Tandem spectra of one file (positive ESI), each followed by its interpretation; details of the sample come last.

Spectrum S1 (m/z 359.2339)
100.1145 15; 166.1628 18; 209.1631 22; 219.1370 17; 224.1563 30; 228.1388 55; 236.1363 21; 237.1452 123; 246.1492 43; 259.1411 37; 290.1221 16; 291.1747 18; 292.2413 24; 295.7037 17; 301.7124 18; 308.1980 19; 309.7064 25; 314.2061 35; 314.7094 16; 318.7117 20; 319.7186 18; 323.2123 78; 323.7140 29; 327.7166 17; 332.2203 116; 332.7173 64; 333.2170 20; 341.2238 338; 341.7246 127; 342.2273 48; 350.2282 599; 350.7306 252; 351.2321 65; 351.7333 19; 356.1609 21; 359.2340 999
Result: Mass differences fit H2O to 341.2238, 2 H2O to 323.2123. No formula scored well. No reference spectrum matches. Retention 3.8 min.

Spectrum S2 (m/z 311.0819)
92.0509 208 [C6H6N+]; 93.0559 19; 108.0456 329 [C6H6NO+]; 109.0484 22; 125.0593 21; 127.0513 33; 141.0541 36; 154.0622 97 [C6H8N3O2+]; 155.0695 68; 156.0124 395 [C6H6NO2S+]; 156.0777 999 [C6H10N3O2+]; 157.0152 23; 157.0805 70; 158.0092 15; 173.0593 75; 218.0240 104 [C6H8N3O4S+]; 230.0809 46; 245.1043 124 [C12H13N4O2+]; 246.1075 14; 311.0814 197 [precursor]
Result: Likely Sulfadimethoxine, COc1cc(NS(=O)(=O)c2ccc(N)cc2)nc(OC)n1 (C12H14N4O4S, [M+H]+). Likely class: Benzene and substituted derivatives. Retention 3.9 min.
Structure candidates for C12H14N4O4S [M+H]+, most likely first: Sulfadimethoxine, COc1cc(NS(=O)(=O)c2ccc(N)cc2)nc(OC)n1 (0.79); sulphamoprine, COc1cc(OC)nc(NS(=O)(=O)c2ccc(N)cc2)n1 (0.09); Sulfadoxine, COc1ncnc(NS(=O)(=O)c2ccc(N)cc2)c1OC (0.05); other (0.07)

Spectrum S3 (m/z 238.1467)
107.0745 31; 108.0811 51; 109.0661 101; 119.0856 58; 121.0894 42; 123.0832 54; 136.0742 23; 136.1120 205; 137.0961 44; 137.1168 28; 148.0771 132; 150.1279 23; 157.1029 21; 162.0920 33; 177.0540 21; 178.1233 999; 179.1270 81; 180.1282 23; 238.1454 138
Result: Fragments with one fitting formula: 109.0661 C7H9O+. No formula scored well. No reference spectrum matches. Retention 5.0 min.

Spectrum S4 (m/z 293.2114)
79.0561 46; 81.0715 128 [C6H9+]; 91.0556 57 [C7H7+]; 93.0703 56 [C7H9+]; 105.0704 47 [C8H9+]; 107.0867 107 [C8H11+]; 109.0656 133 [C7H9O+]; 111.0451 108 [C6H7O2+]; 117.0761 46; 123.0766 44; 133.1031 62; 135.0816 51 [C9H11O+]; 137.0601 999 [C8H9O2+]; 143.0932 48; 147.1192 88; 179.0718 69 [C10H11O3+]; 235.1310 53
Result: Best ion formula, uncertain: C18H29O3+. Retention 5.3 min.
Structure candidates for C18H28O3 [M+H]+, most likely first: [7]-Paradol, CCCCCCCCC(=O)CCc1ccc(O)c(OC)c1 (0.29); other (0.71)

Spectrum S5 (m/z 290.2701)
88.0752 146 [C4H10NO+]; 118.0907 48; 214.2175 47 [C13H28NO+]; 242.2487 999 [C15H32NO+]; 243.2551 193; 272.2639 60; 290.2686 539 [precursor]
Result: C16H36NO3+; most likely C16H35NO3 as [M+H]+. No structure assigned. Likely class: Organonitrogen compounds. Retention 5.3 min.
Structure candidates for C16H35NO3 [M+H]+, most likely first: N,N-bis(2-hydroxyethyl)dodecan-1-amine oxide, CCCCCCCCCCCC[N+]([O-])(CCO)CCO (0.46); other (0.54)

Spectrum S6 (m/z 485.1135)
80.9493 73; 123.0423 59; 123.0800 45 [C8H11O+]; 125.0226 41; 128.9534 56; 137.0571 53; 193.0821 88; 195.1448 40; 196.8665 71; 198.8616 41; 209.0796 62; 221.1163 40; 223.0944 52; 485.1142 999 [precursor]
Result: Best ion formula, uncertain: C23H21F3N2NaO3S+. This ion alone may not settle the call. Retention 7.8 min.

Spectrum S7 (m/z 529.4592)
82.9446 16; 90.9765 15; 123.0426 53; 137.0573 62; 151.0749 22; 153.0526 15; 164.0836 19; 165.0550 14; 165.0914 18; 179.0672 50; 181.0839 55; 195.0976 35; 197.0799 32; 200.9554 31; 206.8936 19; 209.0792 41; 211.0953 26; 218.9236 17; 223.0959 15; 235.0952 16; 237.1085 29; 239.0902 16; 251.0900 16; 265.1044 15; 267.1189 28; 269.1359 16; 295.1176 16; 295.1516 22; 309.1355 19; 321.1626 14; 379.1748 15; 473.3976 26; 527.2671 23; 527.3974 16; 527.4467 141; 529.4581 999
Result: Mass differences fit C4H8 to 473.3976. Formula candidates: C30H61N2O5+ (63% of fragment height). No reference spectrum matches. Retention 10.0 min.

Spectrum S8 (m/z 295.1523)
90.9779 125 [C3NaO2+]; 123.0433 106; 137.0590 112; 158.9633 105; 177.0925 45 [C11H13O2+]; 179.0682 999 [C8H12NaO3+]; 180.0696 70; 193.0830 57 [C9H14NaO3+]; 195.0999 216 [C9H16NaO3+]; 207.1004 52; 221.0775 68 [C10H14NaO4+]; 221.1160 79; 223.0936 44 [C10H16NaO4+]; 235.0947 399 [C11H16NaO4+]; 235.1318 136 [C12H20NaO3+]; 236.0980 70; 237.1109 774; 293.1350 290; 293.1758 103; 295.1514 281 [precursor]
Result: Best ion formula, uncertain: C14H24NaO5+. Retention 10.1 min.
Structure candidates for C14H24O5 [M+Na]+, most likely first: 1,2-bis[(4S)-2,2-dimethyl-1,3-dioxolan-4-yl]but-3-en-2-ol, C=CC(O)(CC1COC(C)(C)O1)C1COC(C)(C)O1 (0.16); other (0.84)

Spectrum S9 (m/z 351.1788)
90.9787 163 [C3NaO2+]; 121.0620 47 [C6H10NaO+]; 123.0440 195 [C7H7O2+]; 124.0511 52; 125.0223 47; 132.9880 114; 137.0596 46 [C8H9O2+]; 158.9626 46; 175.0351 85; 179.0699 130; 181.0814 115; 193.0836 164 [C9H14NaO3+]; 209.0797 131; 219.0981 56 [C11H16NaO3+]; 221.0784 77 [C10H14NaO4+]; 221.1228 51; 223.0940 68 [C10H16NaO4+]; 233.1125 148; 235.0942 423 [C11H16NaO4+]; 235.1320 109; 237.1088 150 [C11H18NaO4+]; 249.1101 115 [C12H18NaO4+]; 251.1249 69 [C12H20NaO4+]; 263.1625 59; 277.1408 54 [C14H22NaO4+]; 279.1185 73 [C13H20NaO5+]; 291.1204 173 [C14H20NaO5+]; 291.1557 128 [C15H24NaO4+]; 292.1528 71; 293.1382 999; 294.1406 111; 295.1163 101 [C13H20NaO6+]; 295.1483 123; 349.1801 287; 349.2340 73; 351.1799 507 [precursor]
Result: C17H28NaO6+; most likely C17H28O6 as [M+Na]+. No structure assigned. Retention 10.4 min.

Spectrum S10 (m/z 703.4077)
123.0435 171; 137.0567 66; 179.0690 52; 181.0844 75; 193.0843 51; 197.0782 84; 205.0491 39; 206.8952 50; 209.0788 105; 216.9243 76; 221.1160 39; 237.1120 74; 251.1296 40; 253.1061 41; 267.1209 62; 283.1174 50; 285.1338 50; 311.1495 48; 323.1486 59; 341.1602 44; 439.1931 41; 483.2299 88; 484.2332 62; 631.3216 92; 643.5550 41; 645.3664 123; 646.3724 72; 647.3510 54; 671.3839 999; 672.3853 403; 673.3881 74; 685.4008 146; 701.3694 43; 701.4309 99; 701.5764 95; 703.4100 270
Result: Mass differences fit H2O to 685.4008, CH4O to 671.3839. Formula candidates: C40H55N4O7+ (87% of fragment height). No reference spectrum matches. Retention 10.4 min.

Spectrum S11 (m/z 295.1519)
90.9783 277 [C3NaO2+]; 123.0411 279 [C5H8NaO2+]; 123.0816 52 [C8H11O+]; 137.0976 59 [C9H13O+]; 161.0189 56; 165.0873 55; 179.0693 935 [C8H12NaO3+]; 179.1071 46 [C11H15O2+]; 180.0733 114; 191.0679 54 [C9H12NaO3+]; 195.1008 320; 205.0820 49; 207.1005 58; 209.0782 66 [C9H14NaO4+]; 222.1194 55; 223.0940 105 [C10H16NaO4+]; 235.0951 542 [C11H16NaO4+]; 235.1320 154 [C12H20NaO3+]; 236.0985 111; 237.1103 999 [C11H18NaO4+]; 238.1135 139; 249.1122 50 [C12H18NaO4+]; 277.1428 48 [C14H22NaO4+]; 293.1402 200; 293.1705 145; 293.2105 57; 295.1510 170 [precursor]
Result: Best ion formula, uncertain: C14H24NaO5+. Retention 10.6 min.
Structure candidates for C14H24O5 [M+Na]+, most likely first: 1,2-bis[(4S)-2,2-dimethyl-1,3-dioxolan-4-yl]but-3-en-2-ol, C=CC(O)(CC1COC(C)(C)O1)C1COC(C)(C)O1 (0.16); other (0.84)

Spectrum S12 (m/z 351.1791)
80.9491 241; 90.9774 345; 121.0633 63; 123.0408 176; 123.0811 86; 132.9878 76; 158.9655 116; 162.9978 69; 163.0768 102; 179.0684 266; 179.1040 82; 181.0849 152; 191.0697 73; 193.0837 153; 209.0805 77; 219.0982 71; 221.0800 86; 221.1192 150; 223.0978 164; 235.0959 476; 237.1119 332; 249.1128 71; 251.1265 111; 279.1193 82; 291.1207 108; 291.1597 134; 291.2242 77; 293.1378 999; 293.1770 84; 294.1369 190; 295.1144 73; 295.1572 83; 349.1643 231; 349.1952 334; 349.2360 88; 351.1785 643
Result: C17H28NaO6+; most likely C17H28O6 as [M+Na]+. No structure assigned. Retention 10.9 min.

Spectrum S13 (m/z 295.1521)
90.9778 524 [C3NaO2+]; 121.0671 57; 123.0424 153 [C5H8NaO2+]; 135.0798 49; 137.0577 121 [C6H10NaO2+]; 149.0970 56 [C10H13O+]; 151.0756 48 [C9H11O2+]; 158.9657 183; 163.0744 54 [C8H12NaO2+]; 177.0896 80 [C9H14NaO2+]; 179.0679 999 [C8H12NaO3+]; 179.1047 75 [C9H16NaO2+]; 180.0681 64; 193.0883 59; 195.0997 162 [C9H16NaO3+]; 196.1021 70; 207.1115 49; 221.1151 158 [C11H18NaO3+]; 223.0919 131; 226.9509 51; 235.0947 696 [C11H16NaO4+]; 235.1309 183 [C12H20NaO3+]; 236.0959 101; 237.1098 782 [C11H18NaO4+]; 238.1109 86; 293.1378 335; 293.1715 200; 295.1523 251 [precursor]
Result: Best ion formula, uncertain: C14H24NaO5+. Retention 11.2 min.
Structure candidates for C14H24O5 [M+Na]+, most likely first: 1,2-bis[(4S)-2,2-dimethyl-1,3-dioxolan-4-yl]but-3-en-2-ol, C=CC(O)(CC1COC(C)(C)O1)C1COC(C)(C)O1 (0.16); other (0.84)

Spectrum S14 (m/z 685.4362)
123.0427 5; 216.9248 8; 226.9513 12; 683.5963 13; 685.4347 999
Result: Composition C42H63NaO4P+; not identified further. This ion alone may not settle the call. Retention 11.2 min.

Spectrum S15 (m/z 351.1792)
80.9505 213; 90.9781 418 [C3NaO2+]; 123.0434 200; 132.9885 67; 158.9650 135; 163.0759 118 [C10H11O2+]; 165.0552 95 [C9H9O3+]; 177.0897 70 [C9H14NaO2+]; 179.0684 284 [C8H12NaO3+]; 179.1076 65 [C11H15O2+]; 181.0861 153 [C10H13O3+]; 193.0840 214 [C9H14NaO3+]; 209.0795 115; 216.9222 88; 219.1015 69 [C11H16NaO3+]; 221.1171 132; 223.0946 118 [C10H16NaO4+]; 223.1314 65; 233.1147 112 [C12H18NaO3+]; 235.0947 510 [C11H16NaO4+]; 235.1313 73; 236.0966 70; 237.1076 192; 238.1159 66; 251.1281 151; 263.1619 84 [C14H24NaO3+]; 277.1349 77; 291.1260 146; 291.1576 192 [C15H24NaO4+]; 293.1027 83 [C13H18NaO6+]; 293.1375 999; 294.1415 172; 295.1547 115; 349.1648 195; 349.1976 248; 351.1794 551 [precursor]
Result: C17H28NaO6+; most likely C17H28O6 as [M+Na]+. No structure assigned. Retention 11.4 min.

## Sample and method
Source given for the study: fish gut microbiome
Mass spectrometer: maXis
Study design: Gut microbiome cultures from fish were grown with seaweed and sampled at different times. The design compares early and late time points within experiments E3, E5 and E6, with extraction and resuspension blanks and a standard mix.
Material: gut microbiome culture with seaweed
Method: maXis LC-MS/MS
Study: Seaweed Digestion Cultures
Repository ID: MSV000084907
